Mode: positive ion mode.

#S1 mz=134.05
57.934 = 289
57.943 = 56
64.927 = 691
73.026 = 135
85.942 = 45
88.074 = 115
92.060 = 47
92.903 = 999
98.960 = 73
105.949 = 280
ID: Likely inorganic or metal-containing ion. Confidence 0.80. Eluted at 17.8 min.

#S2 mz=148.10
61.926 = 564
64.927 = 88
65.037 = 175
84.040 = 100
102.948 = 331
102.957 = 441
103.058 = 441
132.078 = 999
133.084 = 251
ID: Likely inorganic or metal-containing ion. This scan alone may not settle the call. Confidence 0.78. Eluted at 17.8 min.

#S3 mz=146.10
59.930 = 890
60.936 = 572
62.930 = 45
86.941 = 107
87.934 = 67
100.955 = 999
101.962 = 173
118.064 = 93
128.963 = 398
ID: Likely inorganic or metal-containing ion. Confidence 0.80. Eluted at 17.8 min.

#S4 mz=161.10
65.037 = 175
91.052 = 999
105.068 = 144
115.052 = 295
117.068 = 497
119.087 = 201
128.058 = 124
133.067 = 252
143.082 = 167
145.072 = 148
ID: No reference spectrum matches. Formula: undetermined. Eluted at 17.8 min.

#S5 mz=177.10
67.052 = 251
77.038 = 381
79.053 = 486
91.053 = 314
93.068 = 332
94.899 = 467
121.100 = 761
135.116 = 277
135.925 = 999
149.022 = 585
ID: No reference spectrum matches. Formula: undetermined. Fragments with one fitting formula: 77.038 C6H5+. Eluted at 17.8 min.

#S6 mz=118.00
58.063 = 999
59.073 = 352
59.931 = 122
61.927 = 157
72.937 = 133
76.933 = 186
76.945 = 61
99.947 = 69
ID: Likely inorganic or metal-containing ion. This scan alone may not settle the call. Confidence 0.78. Eluted at 17.8 min.

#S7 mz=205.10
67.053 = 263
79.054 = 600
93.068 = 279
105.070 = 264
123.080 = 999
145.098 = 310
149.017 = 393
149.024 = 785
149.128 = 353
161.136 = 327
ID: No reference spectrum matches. Formula: undetermined. Fragments with one fitting formula: 105.070 C8H9+. Eluted at 17.8 min.

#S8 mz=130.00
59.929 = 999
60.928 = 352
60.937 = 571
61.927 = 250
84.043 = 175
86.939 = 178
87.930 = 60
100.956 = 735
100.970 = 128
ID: Likely inorganic or metal-containing ion. Confidence 0.80. Eluted at 17.8 min.

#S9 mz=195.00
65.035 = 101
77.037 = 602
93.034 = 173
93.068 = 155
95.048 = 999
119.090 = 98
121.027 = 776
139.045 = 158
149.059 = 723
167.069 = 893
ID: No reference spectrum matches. Formula: undetermined. Eluted at 17.8 min.

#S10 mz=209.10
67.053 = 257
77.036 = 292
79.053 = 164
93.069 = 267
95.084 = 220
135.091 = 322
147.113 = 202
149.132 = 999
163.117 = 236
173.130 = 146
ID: Likely inorganic or metal-containing ion. This scan alone may not settle the call. Confidence 0.78. Eluted at 17.8 min.

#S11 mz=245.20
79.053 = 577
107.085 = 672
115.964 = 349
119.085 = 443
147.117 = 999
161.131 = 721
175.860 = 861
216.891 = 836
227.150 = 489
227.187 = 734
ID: Likely inorganic or metal-containing ion. This scan alone may not settle the call. Confidence 0.78. Eluted at 17.8 min.

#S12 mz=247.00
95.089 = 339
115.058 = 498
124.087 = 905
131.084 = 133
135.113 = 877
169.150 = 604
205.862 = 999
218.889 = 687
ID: Likely inorganic or metal-containing ion. This scan alone may not settle the call. Confidence 0.78. Eluted at 17.8 min.

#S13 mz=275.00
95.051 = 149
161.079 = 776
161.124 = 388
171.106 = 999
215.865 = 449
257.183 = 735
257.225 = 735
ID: Likely inorganic or metal-containing ion. This scan alone may not settle the call. Confidence 0.78. Eluted at 17.8 min.

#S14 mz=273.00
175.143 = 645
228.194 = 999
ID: Likely inorganic or metal-containing ion. This scan alone may not settle the call. Confidence 0.78. Eluted at 17.8 min.

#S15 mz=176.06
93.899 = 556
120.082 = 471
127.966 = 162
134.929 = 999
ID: Likely inorganic or metal-containing ion. This scan alone may not settle the call. Confidence 0.78. Eluted at 17.8 min.

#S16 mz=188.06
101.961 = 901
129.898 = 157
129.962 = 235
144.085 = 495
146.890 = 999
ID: Likely inorganic or metal-containing ion. This scan alone may not settle the call. Confidence 0.78. Eluted at 17.8 min.

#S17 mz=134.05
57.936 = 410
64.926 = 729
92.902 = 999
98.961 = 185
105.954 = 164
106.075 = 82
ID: Likely inorganic or metal-containing ion. Confidence 0.80. Eluted at 17.8 min.

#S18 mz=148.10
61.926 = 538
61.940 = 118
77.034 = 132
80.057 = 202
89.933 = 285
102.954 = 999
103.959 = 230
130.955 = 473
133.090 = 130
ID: Likely inorganic or metal-containing ion. Confidence 0.80. Eluted at 17.8 min.

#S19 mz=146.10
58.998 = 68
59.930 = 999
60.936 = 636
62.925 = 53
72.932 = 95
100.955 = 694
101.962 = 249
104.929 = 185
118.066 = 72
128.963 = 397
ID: Likely inorganic or metal-containing ion. Confidence 0.80. Eluted at 17.8 min.

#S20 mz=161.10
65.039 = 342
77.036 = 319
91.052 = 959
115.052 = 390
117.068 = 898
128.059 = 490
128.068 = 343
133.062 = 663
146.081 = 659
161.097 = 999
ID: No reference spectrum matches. Formula: undetermined. Eluted at 17.8 min.

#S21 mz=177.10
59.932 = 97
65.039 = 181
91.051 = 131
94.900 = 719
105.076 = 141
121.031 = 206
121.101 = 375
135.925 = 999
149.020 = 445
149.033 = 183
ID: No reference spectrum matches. Formula: undetermined. Fragments with one fitting formula: 65.039 C5H5+. Eluted at 17.9 min.

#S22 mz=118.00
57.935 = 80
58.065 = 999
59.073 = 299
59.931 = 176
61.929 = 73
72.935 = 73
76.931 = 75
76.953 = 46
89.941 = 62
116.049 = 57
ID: Likely inorganic or metal-containing ion. This scan alone may not settle the call. Confidence 0.78. Eluted at 17.9 min.

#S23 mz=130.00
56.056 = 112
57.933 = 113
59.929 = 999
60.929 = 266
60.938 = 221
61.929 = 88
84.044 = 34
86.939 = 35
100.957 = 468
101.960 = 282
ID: Likely inorganic or metal-containing ion. Confidence 0.80. Eluted at 17.9 min.

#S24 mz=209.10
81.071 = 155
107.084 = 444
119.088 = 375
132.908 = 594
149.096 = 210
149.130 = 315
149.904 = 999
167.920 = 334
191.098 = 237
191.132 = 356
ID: Likely inorganic or metal-containing ion. This scan alone may not settle the call. Confidence 0.78. Eluted at 17.9 min.

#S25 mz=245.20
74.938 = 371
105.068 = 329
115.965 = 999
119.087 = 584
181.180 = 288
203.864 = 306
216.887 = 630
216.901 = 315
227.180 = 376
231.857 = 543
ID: Likely inorganic or metal-containing ion. This scan alone may not settle the call. Confidence 0.78. Eluted at 17.9 min.

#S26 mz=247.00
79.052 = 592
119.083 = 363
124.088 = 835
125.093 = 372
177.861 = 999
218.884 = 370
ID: Likely inorganic or metal-containing ion. This scan alone may not settle the call. Confidence 0.78. Eluted at 17.9 min.

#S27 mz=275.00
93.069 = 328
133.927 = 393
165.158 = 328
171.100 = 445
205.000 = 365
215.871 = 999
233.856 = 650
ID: Likely inorganic or metal-containing ion. This scan alone may not settle the call. Confidence 0.78. Eluted at 17.9 min.

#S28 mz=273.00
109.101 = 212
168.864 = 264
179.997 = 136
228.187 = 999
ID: Likely inorganic or metal-containing ion. This scan alone may not settle the call. Confidence 0.78. Eluted at 17.9 min.

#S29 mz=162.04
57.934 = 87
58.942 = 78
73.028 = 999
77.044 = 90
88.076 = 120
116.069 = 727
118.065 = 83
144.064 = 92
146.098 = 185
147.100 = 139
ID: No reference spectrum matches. Formula: undetermined. Fragments with one fitting formula: 73.028 C3H5O2+. Eluted at 17.9 min.

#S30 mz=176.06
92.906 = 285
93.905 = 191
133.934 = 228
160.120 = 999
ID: Likely inorganic or metal-containing ion. This scan alone may not settle the call. Confidence 0.78. Eluted at 17.9 min.

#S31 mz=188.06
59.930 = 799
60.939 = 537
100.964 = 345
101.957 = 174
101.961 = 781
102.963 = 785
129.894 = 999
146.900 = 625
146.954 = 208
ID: Likely inorganic or metal-containing ion. Confidence 0.80. Eluted at 17.9 min.

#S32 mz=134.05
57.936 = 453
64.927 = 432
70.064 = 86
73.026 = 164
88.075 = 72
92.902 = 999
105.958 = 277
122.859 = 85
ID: Likely inorganic or metal-containing ion. Confidence 0.80. Eluted at 17.9 min.

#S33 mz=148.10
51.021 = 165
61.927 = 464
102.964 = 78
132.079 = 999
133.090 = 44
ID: Likely inorganic or metal-containing ion. This scan alone may not settle the call. Confidence 0.78. Eluted at 17.9 min.

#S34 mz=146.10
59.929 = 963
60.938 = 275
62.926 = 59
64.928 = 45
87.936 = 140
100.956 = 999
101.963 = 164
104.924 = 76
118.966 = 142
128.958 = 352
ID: Likely inorganic or metal-containing ion. Confidence 0.80. Eluted at 17.9 min.

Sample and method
Organism: Mus musculus
Mass spectrometer: ABI Sciex 5600 TripleTOF
Study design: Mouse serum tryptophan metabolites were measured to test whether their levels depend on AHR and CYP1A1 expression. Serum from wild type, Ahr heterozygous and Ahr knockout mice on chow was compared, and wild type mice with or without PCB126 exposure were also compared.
Material: serum
Genotype: Ahr heterozygous (Ahr+/-)
Treatment: none (chow diet)
Sample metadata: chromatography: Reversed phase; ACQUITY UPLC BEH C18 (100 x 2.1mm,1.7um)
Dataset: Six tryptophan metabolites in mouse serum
